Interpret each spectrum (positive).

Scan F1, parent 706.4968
79.055=4
81.034=4 "C5H5O+"
81.071=3
83.050=4
85.065=3
87.045=15 "C4H7O2+"
89.060=52 "C4H9O2+"
101.060=4 "C5H9O2+"
103.076=100 "C5H11O2+"
104.079=5
117.091=54 "C6H13O2+"
118.095=3
129.091=4 "C7H13O2+"
131.107=7 "C7H15O2+"
133.086=26
147.102=28 "C7H15O3+"
161.117=16 "C8H17O3+"
177.112=7 "C8H17O4+"
184.074=4
191.127=3
447.346=4
706.499=12 "precursor"
Best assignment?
Tentative composition C33H72NO14+. Eluted at 4.1 min.

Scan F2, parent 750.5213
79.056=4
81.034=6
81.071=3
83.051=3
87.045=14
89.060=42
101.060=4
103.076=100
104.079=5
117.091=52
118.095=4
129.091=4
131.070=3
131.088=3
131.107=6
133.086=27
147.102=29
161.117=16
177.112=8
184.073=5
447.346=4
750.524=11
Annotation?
By mass alone: 161.117 C8H17O3+, 147.102 C7H15O3+, 131.107 C7H15O2+, 117.091 C6H13O2+, 103.076 C5H11O2+, 89.060 C4H9O2+, 87.045 C4H7O2+, 81.034 C5H5O+. Possible markers: 89.060 (polyethylene glycol unit). Eluted at 4.1 min.

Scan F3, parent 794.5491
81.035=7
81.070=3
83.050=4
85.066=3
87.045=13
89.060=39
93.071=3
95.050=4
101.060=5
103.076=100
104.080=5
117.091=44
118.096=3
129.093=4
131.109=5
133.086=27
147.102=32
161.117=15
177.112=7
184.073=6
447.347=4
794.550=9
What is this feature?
By mass alone: 161.117 C8H17O3+, 147.102 C7H15O3+, 117.091 C6H13O2+, 103.076 C5H11O2+, 89.060 C4H9O2+, 87.045 C4H7O2+. Possible markers: 89.060 (polyethylene glycol unit). Eluted at 4.1 min.

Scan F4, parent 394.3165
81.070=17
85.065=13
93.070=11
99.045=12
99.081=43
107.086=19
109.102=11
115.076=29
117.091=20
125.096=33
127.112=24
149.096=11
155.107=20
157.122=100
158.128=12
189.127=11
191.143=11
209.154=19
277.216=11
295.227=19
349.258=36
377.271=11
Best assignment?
Precursor loses C2H7N to 349.258. Formula candidates: C20H44NO6+ (score 0.80, explains 93%). Under C20H44NO6+: fragments: 349.258 C18H37O6+, 295.227 C18H31O3+, 277.216 C18H29O2+, 209.154 C13H21O2+, 191.143 C13H19O+, 189.127 C13H17O+, 157.122 C9H17O2+, 155.107 C9H15O2+, 149.096 C10H13O+, 127.112 C8H15O+, 125.096 C8H13O+, 117.091 C6H13O2+, 115.076 C6H11O2+, 109.102 C8H13+, 107.086 C8H11+, 99.081 C6H11O+, 99.045 C5H7O2+, 93.070 C7H9+, 85.065 C5H9O+, 81.070 C6H9+. Eluted at 4.2 min.

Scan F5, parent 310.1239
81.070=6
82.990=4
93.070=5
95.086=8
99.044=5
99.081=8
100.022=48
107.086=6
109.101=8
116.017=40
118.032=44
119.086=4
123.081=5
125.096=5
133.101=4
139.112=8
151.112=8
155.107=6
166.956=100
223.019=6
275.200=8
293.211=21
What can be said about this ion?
By mass alone: 151.112 C10H15O+, 139.112 C9H15O+, 125.096 C8H13O+, 109.101 C8H13+, 107.086 C8H11+, 99.081 C6H11O+, 99.044 C5H7O2+, 95.086 C7H11+, 93.070 C7H9+, 81.070 C6H9+. Eluted at 4.2 min.

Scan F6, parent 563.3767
80.056=1
81.070=1 "C6H9+"
83.050=1 "C5H7O+"
87.045=1 "C4H7O2+"
89.060=5 "C4H9O2+"
93.070=1 "C7H9+"
95.086=1 "C7H11+"
99.045=1 "C5H7O2+"
102.069=1
103.076=4 "C5H11O2+"
107.087=1
109.065=1 "C7H9O+"
117.091=1 "C6H13O2+"
123.080=1 "C8H11O+"
125.098=1
127.076=1 "C7H11O2+"
133.086=3
147.102=1 "C7H15O3+"
177.112=1 "C8H17O4+"
213.112=1 "C11H17O4+"
227.127=1 "C12H19O4+"
563.376=100 "precursor"
Annotation?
Tentative composition C27H56NaO10+. This ion alone may not settle the call. Eluted at 4.2 min.

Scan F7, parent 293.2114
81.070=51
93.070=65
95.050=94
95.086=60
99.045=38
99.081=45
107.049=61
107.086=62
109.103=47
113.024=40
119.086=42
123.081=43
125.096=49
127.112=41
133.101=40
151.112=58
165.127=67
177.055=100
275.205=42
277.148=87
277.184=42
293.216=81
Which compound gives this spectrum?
By mass alone: 165.127 C11H17O+, 151.112 C10H15O+, 127.112 C8H15O+, 125.096 C8H13O+, 123.081 C8H11O+, 119.086 C9H11+, 113.024 C5H5O3+, 107.086 C8H11+, 107.049 C7H7O+, 99.081 C6H11O+, 99.045 C5H7O2+, 95.086 C7H11+, 95.050 C6H7O+, 93.070 C7H9+, 81.070 C6H9+. Eluted at 4.2 min.

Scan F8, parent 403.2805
202.216=100 "C12H28NO+"
203.220=15
226.216=62 "C14H28NO+ loss of C6H11NO5"
227.220=11
240.232=18 "C15H30NO+ loss of C5H9NO5"
241.235=2
270.242=43 "C16H32NO2+ loss of C4H7NO4"
271.246=11
284.222=2
What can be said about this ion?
Tentative composition C20H39N2O6+. This ion alone may not settle the call. Eluted at 4.2 min.

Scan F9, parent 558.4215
87.045=3
89.060=7 "C4H9O2+"
97.065=2
99.081=5 "C6H11O+"
101.096=3
103.076=7 "C5H11O2+"
107.086=2
115.076=10 "C6H11O2+"
117.091=100 "C6H13O2+"
118.094=7
125.096=2
133.086=4
175.133=39 "C9H19O3+"
176.136=4
233.174=13 "C12H25O4+"
291.217=4
447.346=5
541.394=3
Which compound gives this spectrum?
[M+NH4]+ of C27H56O10; best candidate, uncertain: PPG (9), CC(O)COC(C)COC(C)COC(C)COC(C)COC(C)COC(C)COC(C)COC(C)CO. Class: Organooxygen compounds. Eluted at 4.2 min.
Possible structures for C27H56O10 [M+NH4]+ (probability): PPG (9), CC(O)COC(C)COC(C)COC(C)COC(C)COC(C)COC(C)COC(C)COC(C)CO, p=65%; something else, p=35%

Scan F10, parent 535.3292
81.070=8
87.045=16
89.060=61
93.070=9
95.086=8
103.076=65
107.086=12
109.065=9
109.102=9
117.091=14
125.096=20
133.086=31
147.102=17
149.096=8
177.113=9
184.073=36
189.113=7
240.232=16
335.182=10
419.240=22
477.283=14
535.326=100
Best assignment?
By mass alone: 149.096 C10H13O+, 147.102 C7H15O3+, 125.096 C8H13O+, 117.091 C6H13O2+, 109.102 C8H13+, 109.065 C7H9O+, 107.086 C8H11+, 103.076 C5H11O2+, 95.086 C7H11+, 93.070 C7H9+, 89.060 C4H9O2+, 87.045 C4H7O2+, 81.070 C6H9+. Possible markers: 89.060 (polyethylene glycol unit). Eluted at 4.2 min.

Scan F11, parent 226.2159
81.070=14 "C6H9+ loss of C8H19NO"
83.086=12 "C6H11+ loss of C8H17NO"
93.070=6 "C7H9+ loss of C7H19NO"
95.050=8 "C6H7O+ loss of C8H21N"
95.086=29 "C7H11+ loss of C7H17NO"
97.102=10 "C7H13+ loss of C7H15NO"
107.086=6 "C8H11+ loss of C6H17NO"
109.101=27 "C8H13+ loss of C6H15NO"
111.081=6 "C7H11O+ loss of C7H17N"
119.086=5 "C9H11+ loss of C5H17NO"
121.101=4 "C9H13+ loss of C5H15NO"
123.082=7
125.098=8
133.103=9
137.096=4
147.117=4
151.112=12
151.150=4
175.148=21
193.159=9
209.153=6
226.216=100 "precursor"
Identity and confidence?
Tentative composition C14H28NO+. A better scan would help confirm this. Eluted at 4.2 min.

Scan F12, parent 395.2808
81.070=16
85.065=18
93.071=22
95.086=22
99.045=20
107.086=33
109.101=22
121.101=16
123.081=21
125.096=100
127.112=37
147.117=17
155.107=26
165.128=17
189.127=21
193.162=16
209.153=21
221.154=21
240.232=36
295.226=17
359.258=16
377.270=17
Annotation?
Precursor loses H2O to 377.270. By mass alone: 165.128 C11H17O+, 155.107 C9H15O2+, 147.117 C11H15+, 127.112 C8H15O+, 125.096 C8H13O+, 123.081 C8H11O+, 121.101 C9H13+, 109.101 C8H13+, 107.086 C8H11+, 99.045 C5H7O2+, 95.086 C7H11+, 85.065 C5H9O+, 81.070 C6H9+. Formula candidates: C24H35N4O+ (score 0.20, explains 68%). Eluted at 4.2 min.

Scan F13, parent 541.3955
81.070=5 "C6H9+"
87.045=6 "C4H7O2+"
89.060=17 "C4H9O2+"
97.065=12 "C6H9O+"
99.081=7 "C6H11O+"
103.077=7
107.086=8 "C8H11+"
109.065=6 "C7H9O+"
115.077=12
117.091=100 "C6H13O2+"
118.096=7
125.098=14
127.112=7 "C8H15O+"
133.086=7
143.108=7
155.107=5 "C9H15O2+"
157.125=6
175.133=28 "C9H19O3+"
233.174=8 "C12H25O4+"
240.232=7
387.238=8
447.347=8
Identity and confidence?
Tentatively PPG (9), CC(O)COC(C)COC(C)COC(C)COC(C)COC(C)COC(C)COC(C)COC(C)CO or a related isomer (C27H56O10, [M+H]+). Eluted at 4.2 min.
Possible structures for C27H56O10 [M+H]+ (probability): PPG (9), CC(O)COC(C)COC(C)COC(C)COC(C)COC(C)COC(C)COC(C)COC(C)CO, p=33%; something else, p=67%

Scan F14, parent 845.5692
240.232=100 "C15H30NO+"
241.235=16
423.288=28
424.291=7
Which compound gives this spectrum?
Tentative composition C40H85N4O10S2+. Eluted at 4.3 min.
Possible structures for C20H42N2O5S [2M+H]+ (probability): CCCCCCCCCCCC(=O)NCCC[N+](C)(C)CC(O)CS(=O)(=O)[O-], p=30%; something else, p=70%

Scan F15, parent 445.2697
84.081=3
160.988=2
183.174=3
188.035=3
206.046=70
207.049=5
208.041=2
240.232=100 "C15H30NO+"
241.235=20
285.290=2
307.272=17 "C17H36N2NaO+ loss of C3H6O4S"
308.275=4
445.270=36 "precursor"
Annotation?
Likely CCCCCCCCCCCC(=O)NCCC[N+](C)(C)CC(O)CS(=O)(=O)[O-] or a close isomer (C20H42N2O5S, [M+Na]+). Class: Fatty Acyls. Eluted at 4.3 min.
Possible structures for C20H42N2O5S [M+Na]+ (probability): CCCCCCCCCCCC(=O)NCCC[N+](C)(C)CC(O)CS(=O)(=O)[O-], p=78%; something else, p=22%

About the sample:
Listed for the study as a whole: Homo sapiens, environmental samples
Mass spectrometer: Orbitrap (Q-Exactive)
Preparation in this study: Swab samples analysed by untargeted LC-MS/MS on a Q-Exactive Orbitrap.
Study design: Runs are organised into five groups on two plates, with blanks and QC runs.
Sample: material: swab
